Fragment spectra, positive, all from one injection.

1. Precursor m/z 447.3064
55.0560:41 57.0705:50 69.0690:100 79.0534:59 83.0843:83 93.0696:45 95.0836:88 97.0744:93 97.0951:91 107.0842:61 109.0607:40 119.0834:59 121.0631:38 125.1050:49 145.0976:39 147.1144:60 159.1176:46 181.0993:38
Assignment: Best ion formula, uncertain: C27H43O5+. A better scan would help confirm this. Some main peaks are unassigned, so the spectrum may be mixed. It comes off at 2343 s.

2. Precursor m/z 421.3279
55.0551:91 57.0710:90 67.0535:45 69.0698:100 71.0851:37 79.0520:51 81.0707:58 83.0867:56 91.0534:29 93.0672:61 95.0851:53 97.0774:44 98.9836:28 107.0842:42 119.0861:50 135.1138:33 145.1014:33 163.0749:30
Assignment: Ion C26H45O4+, likely [M+H]+ of C26H44O4; structure open. It comes off at 2352 s.
Peak assignments: 163.0749: C10H11O2+; 145.1014: C11H13+; 119.0861: C9H11+; 107.0842: C8H11+; 95.0851: C7H11+; 91.0534: C7H7+; 81.0707: C6H9+; 71.0851: C5H11+; 69.0698: C5H9+; 67.0535: C5H7+; 55.0551: C4H7+

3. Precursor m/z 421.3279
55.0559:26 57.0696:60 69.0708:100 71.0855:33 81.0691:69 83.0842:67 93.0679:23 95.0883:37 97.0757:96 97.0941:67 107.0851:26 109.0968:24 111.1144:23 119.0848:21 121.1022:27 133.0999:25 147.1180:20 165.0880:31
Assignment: The ion is C26H45O4+. A better scan would help confirm this. It comes off at 2345 s.

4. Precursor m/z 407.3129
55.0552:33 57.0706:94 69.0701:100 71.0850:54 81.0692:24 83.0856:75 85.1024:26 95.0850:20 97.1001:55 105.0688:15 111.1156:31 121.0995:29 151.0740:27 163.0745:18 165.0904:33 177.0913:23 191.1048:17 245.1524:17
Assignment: Best ion formula, uncertain: C25H43O4+. It comes off at 2337 s.
Peak assignments: 191.1048: C12H15O2+; 177.0913: C11H13O2+; 165.0904: C10H13O2+; 163.0745: C10H11O2+; 151.0740: C9H11O2+; 121.0995: C9H13+; 111.1156: C8H15+; 105.0688: C8H9+; 97.1001: C7H13+; 95.0850: C7H11+; 83.0856: C6H11+; 81.0692: C6H9+; 71.0850: C5H11+; 69.0701: C5H9+; 57.0706: C4H9+; 55.0552: C4H7+

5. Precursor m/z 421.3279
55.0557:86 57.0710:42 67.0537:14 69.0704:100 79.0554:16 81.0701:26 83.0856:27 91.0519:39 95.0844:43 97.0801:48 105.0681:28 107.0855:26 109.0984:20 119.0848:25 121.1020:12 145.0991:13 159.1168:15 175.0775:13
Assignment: Ion C26H45O4+, likely [M+H]+ of C26H44O4; structure open. It comes off at 2336 s.

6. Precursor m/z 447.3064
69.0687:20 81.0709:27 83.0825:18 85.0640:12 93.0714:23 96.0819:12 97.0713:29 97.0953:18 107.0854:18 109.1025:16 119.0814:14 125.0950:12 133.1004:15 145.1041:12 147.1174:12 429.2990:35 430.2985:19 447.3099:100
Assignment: Best ion formula, uncertain: C27H43O5+. It comes off at 2344 s.

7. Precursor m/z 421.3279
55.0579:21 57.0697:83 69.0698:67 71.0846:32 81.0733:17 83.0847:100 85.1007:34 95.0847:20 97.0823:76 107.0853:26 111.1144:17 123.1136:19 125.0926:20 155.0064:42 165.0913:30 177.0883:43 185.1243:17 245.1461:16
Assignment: Best ion formula, uncertain: C26H45O4+. It comes off at 2345 s.

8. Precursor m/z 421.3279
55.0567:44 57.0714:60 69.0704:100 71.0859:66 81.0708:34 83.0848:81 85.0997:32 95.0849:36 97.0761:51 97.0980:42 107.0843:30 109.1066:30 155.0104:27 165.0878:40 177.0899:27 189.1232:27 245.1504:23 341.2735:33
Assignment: The ion is C26H45O4+. A better scan would help confirm this. Some main peaks are unassigned, so the spectrum may be mixed. It comes off at 2352 s.

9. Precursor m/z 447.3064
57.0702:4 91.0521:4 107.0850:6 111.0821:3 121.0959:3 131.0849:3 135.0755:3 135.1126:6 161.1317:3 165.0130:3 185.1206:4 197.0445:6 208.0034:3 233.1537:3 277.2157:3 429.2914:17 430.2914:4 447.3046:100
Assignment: Best ion formula, uncertain: C27H43O5+. A better scan would help confirm this. It comes off at 2339 s.

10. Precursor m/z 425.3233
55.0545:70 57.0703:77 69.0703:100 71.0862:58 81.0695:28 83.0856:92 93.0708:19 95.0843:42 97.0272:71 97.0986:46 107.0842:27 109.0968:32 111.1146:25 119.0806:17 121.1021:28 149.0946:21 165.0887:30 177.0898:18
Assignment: Best ion formula, uncertain: C25H45O5+. It comes off at 2348 s.
Peak assignments: 177.0898: C11H13O2+; 149.0946: C10H13O+; 107.0842: C8H11+; 97.0272: C5H5O2+; 95.0843: C7H11+; 83.0856: C6H11+; 81.0695: C6H9+; 71.0862: C5H11+; 69.0703: C5H9+; 57.0703: C4H9+; 55.0545: C4H7+

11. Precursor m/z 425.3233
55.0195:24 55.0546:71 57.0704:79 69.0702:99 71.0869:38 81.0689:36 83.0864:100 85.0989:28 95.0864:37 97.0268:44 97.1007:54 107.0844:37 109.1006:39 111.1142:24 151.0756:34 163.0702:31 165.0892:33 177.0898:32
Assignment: Best ion formula, uncertain: C25H45O5+. It comes off at 2351 s.
Peak assignments: 177.0898: C11H13O2+; 165.0892: C10H13O2+; 151.0756: C9H11O2+; 109.1006: C8H13+; 107.0844: C8H11+; 97.1007: C7H13+; 97.0268: C5H5O2+; 83.0864: C6H11+; 81.0689: C6H9+; 69.0702: C5H9+; 57.0704: C4H9+; 55.0546: C4H7+

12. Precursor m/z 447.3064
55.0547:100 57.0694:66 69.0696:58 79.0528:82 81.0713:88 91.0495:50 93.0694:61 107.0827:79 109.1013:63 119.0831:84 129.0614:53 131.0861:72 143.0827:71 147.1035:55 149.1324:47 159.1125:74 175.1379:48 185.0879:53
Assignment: Best ion formula, uncertain: C27H43O5+. A better scan would help confirm this. Some main peaks are unassigned, so the spectrum may be mixed. It comes off at 2340 s.

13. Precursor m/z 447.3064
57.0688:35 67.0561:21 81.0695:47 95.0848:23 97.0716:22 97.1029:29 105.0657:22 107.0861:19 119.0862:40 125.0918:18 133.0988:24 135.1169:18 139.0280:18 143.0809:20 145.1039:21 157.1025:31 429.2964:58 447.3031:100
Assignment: Losses from the precursor: H2O to 429.2964. Small ions: 135.1169 C10H15+, 119.0862 C9H11+, 107.0861 C8H11+, 95.0848 C7H11+, 81.0695 C6H9+, 57.0688 C4H9+. It comes off at 2341 s.

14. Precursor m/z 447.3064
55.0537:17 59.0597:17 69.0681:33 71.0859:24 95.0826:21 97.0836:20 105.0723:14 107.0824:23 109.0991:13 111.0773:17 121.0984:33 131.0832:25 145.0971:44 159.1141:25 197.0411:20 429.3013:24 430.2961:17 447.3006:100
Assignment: Small ions: 71.0859 C5H11+, 59.0597 C2H7N2+, 55.0537 C4H7+. It comes off at 2339 s.

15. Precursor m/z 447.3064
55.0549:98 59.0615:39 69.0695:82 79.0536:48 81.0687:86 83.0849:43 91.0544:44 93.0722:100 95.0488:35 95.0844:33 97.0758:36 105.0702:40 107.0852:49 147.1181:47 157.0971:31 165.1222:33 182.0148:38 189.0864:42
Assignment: Best ion formula, uncertain: C27H43O5+. A better scan would help confirm this. It comes off at 2345 s.

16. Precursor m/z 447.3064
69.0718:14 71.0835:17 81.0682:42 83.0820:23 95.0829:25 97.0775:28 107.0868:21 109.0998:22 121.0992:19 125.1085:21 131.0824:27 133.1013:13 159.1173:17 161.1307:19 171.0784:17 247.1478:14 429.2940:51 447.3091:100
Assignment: Best ion formula, uncertain: C27H43O5+. A better scan would help confirm this. Some main peaks are unassigned, so the spectrum may be mixed. It comes off at 2343 s.

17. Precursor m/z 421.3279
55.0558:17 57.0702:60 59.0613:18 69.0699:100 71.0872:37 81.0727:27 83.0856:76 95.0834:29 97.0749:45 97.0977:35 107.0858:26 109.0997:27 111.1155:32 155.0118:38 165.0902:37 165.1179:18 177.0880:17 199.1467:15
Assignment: Ion C26H45O4+, likely [M+H]+ of C26H44O4; structure open. A better scan would help confirm this. It comes off at 2347 s.
Peak assignments: 199.1467: C15H19+; 165.0902: C10H13O2+; 111.1155: C8H15+; 109.0997: C8H13+; 107.0858: C8H11+; 83.0856: C6H11+; 69.0699: C5H9+; 57.0702: C4H9+

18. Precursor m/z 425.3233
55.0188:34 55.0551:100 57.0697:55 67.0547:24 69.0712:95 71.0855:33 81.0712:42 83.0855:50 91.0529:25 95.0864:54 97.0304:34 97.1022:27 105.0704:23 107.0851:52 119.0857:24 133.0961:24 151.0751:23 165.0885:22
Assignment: Best ion formula, uncertain: C25H45O5+. It comes off at 2348 s.
Peak assignments: 151.0751: C9H11O2+; 119.0857: C9H11+; 107.0851: C8H11+; 105.0704: C8H9+; 91.0529: C7H7+; 83.0855: C6H11+; 71.0855: C5H11+; 67.0547: C5H7+; 57.0697: C4H9+; 55.0551: C4H7+; 55.0188: C3H3O+

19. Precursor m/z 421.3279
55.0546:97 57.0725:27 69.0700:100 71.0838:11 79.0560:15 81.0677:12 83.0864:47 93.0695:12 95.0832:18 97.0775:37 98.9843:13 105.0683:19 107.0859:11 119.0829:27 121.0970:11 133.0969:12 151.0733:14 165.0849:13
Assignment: Small ions: 107.0859 C8H11+, 93.0695 C7H9+, 69.0700 C5H9+, 55.0546 C4H7+. It comes off at 2346 s.

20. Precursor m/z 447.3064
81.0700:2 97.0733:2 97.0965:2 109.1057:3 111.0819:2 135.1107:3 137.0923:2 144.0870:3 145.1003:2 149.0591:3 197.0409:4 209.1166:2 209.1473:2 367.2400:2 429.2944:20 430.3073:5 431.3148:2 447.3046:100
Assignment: Best ion formula, uncertain: C25H44NaO5+. It comes off at 2344 s.
Peak assignments: 447.3046: C25H44NaO5+ precursor; 429.2944: C25H42NaO4+ (loss of H2O); 209.1166: C12H17O3+; 197.0409: C7H10NaO5+; 149.0591: C9H9O2+; 145.1003: C11H13+; 137.0923: C7H14NaO+; 81.0700: C6H9+

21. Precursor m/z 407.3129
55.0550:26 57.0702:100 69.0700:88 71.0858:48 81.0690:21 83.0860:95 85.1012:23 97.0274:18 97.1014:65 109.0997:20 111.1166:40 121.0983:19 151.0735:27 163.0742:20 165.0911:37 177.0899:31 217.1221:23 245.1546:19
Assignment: Best ion formula, uncertain: C25H43O4+. It comes off at 2349 s.
Peak assignments: 217.1221: C14H17O2+; 177.0899: C11H13O2+; 165.0911: C10H13O2+; 163.0742: C10H11O2+; 151.0735: C9H11O2+; 111.1166: C8H15+; 109.0997: C8H13+; 97.1014: C7H13+; 97.0274: C5H5O2+; 85.1012: C6H13+; 83.0860: C6H11+; 81.0690: C6H9+; 71.0858: C5H11+; 69.0700: C5H9+; 57.0702: C4H9+; 55.0550: C4H7+

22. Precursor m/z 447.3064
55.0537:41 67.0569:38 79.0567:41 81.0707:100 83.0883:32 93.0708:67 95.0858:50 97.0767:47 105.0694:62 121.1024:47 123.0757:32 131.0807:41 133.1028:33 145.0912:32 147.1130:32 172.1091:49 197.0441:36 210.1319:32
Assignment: Best ion formula, uncertain: C27H43O5+. A better scan would help confirm this. Some main peaks are unassigned, so the spectrum may be mixed. It comes off at 2341 s.

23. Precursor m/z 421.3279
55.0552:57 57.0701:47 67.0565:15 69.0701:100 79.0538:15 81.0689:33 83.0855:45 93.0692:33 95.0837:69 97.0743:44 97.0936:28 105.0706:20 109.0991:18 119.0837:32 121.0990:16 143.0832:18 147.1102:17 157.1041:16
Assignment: Ion C26H45O4+, likely [M+H]+ of C26H44O4; structure open. It comes off at 2347 s.
Peak assignments: 119.0837: C9H11+; 105.0706: C8H9+; 93.0692: C7H9+; 83.0855: C6H11+; 81.0689: C6H9+; 79.0538: C6H7+; 69.0701: C5H9+; 57.0701: C4H9+; 55.0552: C4H7+

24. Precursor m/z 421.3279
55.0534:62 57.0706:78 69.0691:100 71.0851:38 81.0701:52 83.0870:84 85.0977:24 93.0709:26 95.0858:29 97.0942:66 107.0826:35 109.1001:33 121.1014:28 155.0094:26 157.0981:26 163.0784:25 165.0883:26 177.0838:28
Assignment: Small ions: 121.1014 C9H13+, 95.0858 C7H11+, 81.0701 C6H9+, 71.0851 C5H11+, 69.0691 C5H9+, 57.0706 C4H9+, 55.0534 C4H7+. It comes off at 2347 s.

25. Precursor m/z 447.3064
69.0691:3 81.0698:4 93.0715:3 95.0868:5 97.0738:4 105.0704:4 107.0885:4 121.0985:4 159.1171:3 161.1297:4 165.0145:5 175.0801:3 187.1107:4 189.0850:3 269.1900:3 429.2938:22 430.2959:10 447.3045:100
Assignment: Best ion formula, uncertain: C27H43O5+. A better scan would help confirm this. It comes off at 2341 s.

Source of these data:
Source: Sarcandra hainanensis
Mass spectrometer: 6520B Q-TOF LC/MS
Sample: material: plant extract
Study: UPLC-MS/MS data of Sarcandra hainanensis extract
